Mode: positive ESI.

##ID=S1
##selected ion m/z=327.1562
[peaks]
[103.0536,5%] [C8H7+]
[111.0823,4%]
[162.0798,15%]
[264.1209,15%]
[265.1302,4%]
[281.1527,100%] [C19H21O2+ loss of CH2O2]
[282.1538,10%]
[327.1578,5%] [precursor]
END
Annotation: Tentative composition C20H23O4+. Confidence 0.66. RT 3.1 min.

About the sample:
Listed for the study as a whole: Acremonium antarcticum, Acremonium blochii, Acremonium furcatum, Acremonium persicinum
Acquired on: impact HD
Preparation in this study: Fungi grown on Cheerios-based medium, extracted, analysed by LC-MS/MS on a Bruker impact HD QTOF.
Method: LC-MS/MS, Bruker impact HD
Medium: Cheerios-based medium
Data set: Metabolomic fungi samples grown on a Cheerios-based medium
